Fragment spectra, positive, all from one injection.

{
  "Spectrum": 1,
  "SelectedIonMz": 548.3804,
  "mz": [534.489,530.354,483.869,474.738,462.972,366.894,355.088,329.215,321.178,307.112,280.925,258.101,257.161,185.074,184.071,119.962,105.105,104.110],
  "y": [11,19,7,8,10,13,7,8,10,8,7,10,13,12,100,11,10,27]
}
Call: Best ion formula, uncertain: C28H55NO7P+. This scan alone may not settle the call. tR 6.4 min.

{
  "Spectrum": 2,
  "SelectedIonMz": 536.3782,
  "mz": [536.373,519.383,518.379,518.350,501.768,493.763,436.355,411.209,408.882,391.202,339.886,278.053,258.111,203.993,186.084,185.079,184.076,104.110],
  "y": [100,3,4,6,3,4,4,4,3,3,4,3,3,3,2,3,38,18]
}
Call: Probably LPC 19:1, C27H54NO7P, as [M+H]+. Estimated probability 0.76. tR 6.5 min.
Fragment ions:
- m/z 436.355 C23H51NO4P+
- m/z 536.373 C27H55NO7P+ (precursor)

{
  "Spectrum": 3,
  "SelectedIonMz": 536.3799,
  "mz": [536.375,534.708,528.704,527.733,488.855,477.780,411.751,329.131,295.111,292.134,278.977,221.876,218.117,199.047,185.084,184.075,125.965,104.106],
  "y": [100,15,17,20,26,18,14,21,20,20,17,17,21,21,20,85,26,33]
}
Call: Composition C27H55NO7P+; not identified further. This scan alone may not settle the call. tR 6.5 min.

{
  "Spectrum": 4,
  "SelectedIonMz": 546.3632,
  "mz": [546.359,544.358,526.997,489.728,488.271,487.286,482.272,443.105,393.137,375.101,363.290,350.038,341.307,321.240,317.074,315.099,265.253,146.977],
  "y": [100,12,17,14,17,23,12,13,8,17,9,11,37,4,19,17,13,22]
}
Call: Best ion formula, uncertain: C26H54NNaO7P+. This scan alone may not settle the call. tR 6.6 min.

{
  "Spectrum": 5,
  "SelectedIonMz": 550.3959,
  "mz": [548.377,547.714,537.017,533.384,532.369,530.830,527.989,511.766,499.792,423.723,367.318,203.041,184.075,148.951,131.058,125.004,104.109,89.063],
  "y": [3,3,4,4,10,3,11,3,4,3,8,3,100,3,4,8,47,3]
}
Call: Ion C28H57NO7P+, likely [M+H]+ of C28H56NO7P; structure open. Likely class: Glycerophospholipids. Estimated probability 0.92. tR 6.8 min.
Fragment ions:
- m/z 104.109 C5H14NO+

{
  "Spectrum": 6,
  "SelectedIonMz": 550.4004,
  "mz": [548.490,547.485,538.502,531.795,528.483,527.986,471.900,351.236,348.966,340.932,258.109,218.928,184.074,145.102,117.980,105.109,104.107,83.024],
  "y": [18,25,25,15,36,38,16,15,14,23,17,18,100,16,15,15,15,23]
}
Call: Fragments with one fitting formula: 145.102 C11H13+, 104.107 C5H14NO+, 83.024 C3H3N2O+. tR 6.9 min.

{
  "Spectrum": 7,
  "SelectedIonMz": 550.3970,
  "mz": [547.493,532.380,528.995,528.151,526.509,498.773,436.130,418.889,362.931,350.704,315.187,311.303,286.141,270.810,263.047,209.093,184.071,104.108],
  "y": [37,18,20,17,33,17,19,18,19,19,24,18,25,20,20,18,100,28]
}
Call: Composition C28H57NO7P+; not identified further. This scan alone may not settle the call. tR 6.9 min.

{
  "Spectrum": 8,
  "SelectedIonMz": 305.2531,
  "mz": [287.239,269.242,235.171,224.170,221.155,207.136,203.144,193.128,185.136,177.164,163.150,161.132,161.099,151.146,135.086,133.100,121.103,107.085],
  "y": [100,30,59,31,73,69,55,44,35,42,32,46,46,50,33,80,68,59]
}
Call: Composition C20H33O2+; not identified further. This scan alone may not settle the call. tR 7.0 min.

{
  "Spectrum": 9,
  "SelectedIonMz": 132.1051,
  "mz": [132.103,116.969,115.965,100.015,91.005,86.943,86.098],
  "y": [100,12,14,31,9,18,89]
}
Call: Neutral losses: CH2O2 to 86.098. Fragments with one fitting formula: 86.098 C5H12N+. tR 7.1 min.

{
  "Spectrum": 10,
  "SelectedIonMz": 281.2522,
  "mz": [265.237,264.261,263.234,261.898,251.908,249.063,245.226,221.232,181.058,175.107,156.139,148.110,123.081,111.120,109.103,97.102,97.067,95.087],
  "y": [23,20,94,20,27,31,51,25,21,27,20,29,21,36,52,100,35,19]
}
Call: Best ion formula, uncertain: C18H33O2+. tR 7.1 min.

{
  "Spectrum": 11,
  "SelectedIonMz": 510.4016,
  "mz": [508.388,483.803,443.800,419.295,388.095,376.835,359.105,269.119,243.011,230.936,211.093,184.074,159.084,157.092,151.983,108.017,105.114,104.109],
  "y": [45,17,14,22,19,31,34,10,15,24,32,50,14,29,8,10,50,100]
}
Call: Best ion formula, uncertain: C26H57NO6P+. This scan alone may not settle the call. tR 7.1 min.

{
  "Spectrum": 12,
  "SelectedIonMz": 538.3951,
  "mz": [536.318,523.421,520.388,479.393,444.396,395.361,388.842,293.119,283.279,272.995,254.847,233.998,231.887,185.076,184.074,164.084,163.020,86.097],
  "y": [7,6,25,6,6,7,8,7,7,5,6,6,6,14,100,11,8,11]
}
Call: Best ion formula, uncertain: C27H57NO7P+. Estimated probability 0.58. tR 7.2 min.
Fragment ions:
- m/z 86.097 C5H12N+
- m/z 184.074 C5H15NO4P+

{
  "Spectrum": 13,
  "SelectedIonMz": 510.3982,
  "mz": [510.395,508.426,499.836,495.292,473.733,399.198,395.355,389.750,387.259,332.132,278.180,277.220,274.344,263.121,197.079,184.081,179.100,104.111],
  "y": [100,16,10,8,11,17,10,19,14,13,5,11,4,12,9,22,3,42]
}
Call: Best ion formula, uncertain: C26H57NO6P+. This scan alone may not settle the call. tR 7.2 min.

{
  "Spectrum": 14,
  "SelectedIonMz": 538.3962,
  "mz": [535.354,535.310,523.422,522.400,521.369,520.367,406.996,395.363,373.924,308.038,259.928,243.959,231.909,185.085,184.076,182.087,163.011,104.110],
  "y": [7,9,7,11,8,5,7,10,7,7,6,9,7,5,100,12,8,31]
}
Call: Ion C27H57NO7P+, likely [M+H]+ of C27H56NO7P; structure open. This scan alone may not settle the call. Estimated probability 0.75. tR 7.2 min.

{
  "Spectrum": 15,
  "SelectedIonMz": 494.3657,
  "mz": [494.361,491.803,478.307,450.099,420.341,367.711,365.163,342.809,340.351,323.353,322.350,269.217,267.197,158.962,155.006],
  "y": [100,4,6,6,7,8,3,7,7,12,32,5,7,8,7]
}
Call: Best ion formula, uncertain: C25H53NO6P+. This scan alone may not settle the call. Estimated probability 0.86. tR 7.3 min.
Fragment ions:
- m/z 267.197 C16H27O3+
- m/z 322.350 C22H44N+
- m/z 494.361 C25H53NO6P+ (precursor)

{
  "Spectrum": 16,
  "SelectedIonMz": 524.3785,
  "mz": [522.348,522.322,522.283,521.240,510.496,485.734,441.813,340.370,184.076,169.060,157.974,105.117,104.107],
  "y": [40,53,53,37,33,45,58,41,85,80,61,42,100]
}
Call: Best ion formula, uncertain: C26H55NO7P+. tR 7.3 min.

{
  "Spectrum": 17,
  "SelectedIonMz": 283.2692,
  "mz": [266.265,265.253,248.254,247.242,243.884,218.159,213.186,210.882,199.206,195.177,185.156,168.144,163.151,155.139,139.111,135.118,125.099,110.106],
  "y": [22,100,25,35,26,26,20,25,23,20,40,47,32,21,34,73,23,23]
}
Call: No annotation. tR 7.5 min.

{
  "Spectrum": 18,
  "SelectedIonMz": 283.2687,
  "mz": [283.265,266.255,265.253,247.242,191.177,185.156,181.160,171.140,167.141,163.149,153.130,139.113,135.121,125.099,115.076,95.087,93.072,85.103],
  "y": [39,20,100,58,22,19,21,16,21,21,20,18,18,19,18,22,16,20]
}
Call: Ion C18H35O2+, likely [M+H]+ of C18H34O2; structure open. Likely class: Fatty Acyls. Estimated probability 0.82. tR 7.5 min.
Fragment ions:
- m/z 85.103 C6H13+
- m/z 95.087 C7H11+
- m/z 115.076 C6H11O2+
- m/z 139.113 C9H15O+
- m/z 153.130 C10H17O+
- m/z 171.140 C10H19O2+
- m/z 181.160 C12H21O+
- m/z 185.156 C11H21O2+ (loss of C7H14)
- m/z 247.242 C18H31+ (loss of 2 H2O)
- m/z 265.253 C18H33O+ (loss of H2O)
- m/z 283.265 C18H35O2+ (precursor)

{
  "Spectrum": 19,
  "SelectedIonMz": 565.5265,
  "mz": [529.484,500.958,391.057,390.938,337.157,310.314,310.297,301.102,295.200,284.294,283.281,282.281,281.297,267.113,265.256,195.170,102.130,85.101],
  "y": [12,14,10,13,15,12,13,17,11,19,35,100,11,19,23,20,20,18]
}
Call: Best ion formula, uncertain: C36H69O4+. This scan alone may not settle the call. Some main peaks are unassigned, so the spectrum may be mixed. tR 7.5 min.

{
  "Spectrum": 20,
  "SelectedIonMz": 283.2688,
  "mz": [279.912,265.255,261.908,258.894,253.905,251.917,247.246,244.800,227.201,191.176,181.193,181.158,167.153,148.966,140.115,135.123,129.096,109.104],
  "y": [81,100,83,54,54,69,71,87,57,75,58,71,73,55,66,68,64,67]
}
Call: Neutral losses: 2 H2O to 247.246. tR 7.5 min.

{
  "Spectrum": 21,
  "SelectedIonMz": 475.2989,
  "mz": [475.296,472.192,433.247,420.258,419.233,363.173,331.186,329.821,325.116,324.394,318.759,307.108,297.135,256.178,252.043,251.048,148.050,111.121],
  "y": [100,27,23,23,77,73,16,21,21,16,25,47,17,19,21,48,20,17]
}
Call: Ion C28H44O4P+, likely [M+H]+ of C28H43O4P; structure open. This scan alone may not settle the call. Estimated probability 0.72. tR 7.6 min.
Possible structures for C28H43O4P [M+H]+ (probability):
- bis(2,4-ditert-butylphenyl) hydrogen phosphate, CC(C)(C)c1ccc(OP(=O)(O)Oc2ccc(C(C)(C)C)cc2C(C)(C)C)c(C(C)(C)C)c1 (0.29)
- bis(2,6-ditert-butylphenyl) hydrogen phosphate, CC(C)(C)c1cccc(C(C)(C)C)c1OP(=O)(O)Oc1c(C(C)(C)C)cccc1C(C)(C)C (0.05)
- CC(C)(C)CC(C)(C)c1ccc(OP(=O)(O)Oc2ccc(C(C)(C)CC(C)(C)C)cc2)cc1 (0.03)
- not listed (0.63)
Fragment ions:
- m/z 307.108 C16H20O4P+
- m/z 363.173 C20H28O4P+
- m/z 419.233 C24H36O4P+ (loss of C4H8)
- m/z 475.296 C28H44O4P+ (precursor)

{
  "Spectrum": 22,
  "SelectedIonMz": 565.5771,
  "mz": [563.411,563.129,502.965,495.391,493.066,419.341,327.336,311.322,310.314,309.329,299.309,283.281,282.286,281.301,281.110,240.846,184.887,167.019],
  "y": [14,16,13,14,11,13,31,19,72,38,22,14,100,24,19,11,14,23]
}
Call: Composition C36H73N2O2+; not identified further. This scan alone may not settle the call. tR 7.6 min.

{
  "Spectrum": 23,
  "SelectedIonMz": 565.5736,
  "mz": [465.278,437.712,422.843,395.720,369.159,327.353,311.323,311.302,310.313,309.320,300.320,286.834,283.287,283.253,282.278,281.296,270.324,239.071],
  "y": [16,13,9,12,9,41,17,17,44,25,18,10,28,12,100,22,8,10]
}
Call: [M+H]+ of C36H72N2O2; a weak lead is N-[2-(hexadecanoylamino)ethyl]octadecanamide, CCCCCCCCCCCCCCCCCC(=O)NCCNC(=O)CCCCCCCCCCCCCCC or something close to it. This scan alone may not settle the call. Estimated probability 0.61. tR 7.6 min.
Possible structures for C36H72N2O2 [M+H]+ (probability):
- N-[2-(hexadecanoylamino)ethyl]octadecanamide, CCCCCCCCCCCCCCCCCC(=O)NCCNC(=O)CCCCCCCCCCCCCCC (0.61)
- not listed (0.39)
Fragment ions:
- m/z 281.296 C18H37N2+
- m/z 282.278 C18H36NO+
- m/z 309.320 C21H41O+
- m/z 310.313 C20H40NO+

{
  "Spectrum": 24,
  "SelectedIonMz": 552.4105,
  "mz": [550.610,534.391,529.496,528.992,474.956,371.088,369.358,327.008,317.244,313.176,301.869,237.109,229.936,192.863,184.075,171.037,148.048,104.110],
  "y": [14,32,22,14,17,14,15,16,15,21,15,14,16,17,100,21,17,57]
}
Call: Ion C28H59NO7P+, likely [M+H]+ of C28H58NO7P; structure open. tR 7.7 min.

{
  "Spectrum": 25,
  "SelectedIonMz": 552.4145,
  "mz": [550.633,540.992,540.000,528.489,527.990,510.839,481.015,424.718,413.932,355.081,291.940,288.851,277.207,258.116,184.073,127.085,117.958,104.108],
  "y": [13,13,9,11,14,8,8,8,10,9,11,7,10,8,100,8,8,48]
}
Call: Formula candidates: C35H54NO4+ (36% of fragment height). Fragments with one fitting formula: 104.108 C5H14NO+. tR 7.7 min.

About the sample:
Organism: Homo sapiens
Acquired on: maXis
Study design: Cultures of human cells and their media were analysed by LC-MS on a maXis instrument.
Preparation in this study: Extraction followed a lab SOP for saliva extraction; LC-MS/MS on a maXis instrument.
Sample: method: maXis; material: cell culture
Study: Human cell cultures
Repository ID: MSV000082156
